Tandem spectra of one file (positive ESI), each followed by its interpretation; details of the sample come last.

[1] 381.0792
112.049 91
114.065 140
200.033 69
203.052 999 C6H12NaO6+
204.054 48
205.066 678
241.132 87
244.079 49
246.109 139
381.078 313 precursor
ID: Ion C15H18NaO10+, likely [M+Na]+ of C15H18O10; structure open. This scan alone may not settle the call. Confidence 0.72. It comes off at 0.3 min.

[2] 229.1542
70.066 129 C4H8N+
96.081 65 C6H10N+
110.071 26
114.054 102 C5H8NO2+
114.091 40
116.069 28
124.075 45 C7H10NO+
142.086 999 C7H12NO2+ (C4H9NO lost)
143.088 59
170.080 25
229.154 715 precursor
ID: Tentatively Tmap, CC(C(=O)N1CCCC1C(=O)[O-])[N+](C)(C)C (C11H21N2O3, [M]+). Confidence 0.69. It comes off at 0.4 min.
Structure candidates, most likely first: Tmap, CC(C(=O)N1CCCC1C(=O)[O-])[N+](C)(C)C as [M]+: 0.69; C[N+](C)(C)CCC(=O)N1CCCC1C(=O)O as [M]+ (in silico): 0.03; something else: 0.28

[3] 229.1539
70.066 97 C4H8N+
96.081 53 C6H10N+
110.071 29
114.055 104 C5H8NO2+
114.091 43 C6H12NO+
116.069 23
124.075 43 C7H10NO+
142.085 999 C7H12NO2+ (C4H9NO lost)
143.088 60
170.080 24
229.154 814 precursor
ID: Tentatively Tmap, CC(C(=O)N1CCCC1C(=O)[O-])[N+](C)(C)C (C11H21N2O3, [M]+). Confidence 0.69. It comes off at 0.4 min.
Structure candidates, most likely first: Tmap, CC(C(=O)N1CCCC1C(=O)[O-])[N+](C)(C)C as [M]+: 0.69; C[N+](C)(C)CCC(=O)N1CCCC1C(=O)O as [M]+ (in silico): 0.03; something else: 0.28

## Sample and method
Source given for the study: food metagenome
MS platform: maXis
Material: food and beverage
Method: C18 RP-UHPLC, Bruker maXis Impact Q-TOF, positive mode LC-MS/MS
Extract: ethanol
Study: Global Foodomics dataset 3500
Repository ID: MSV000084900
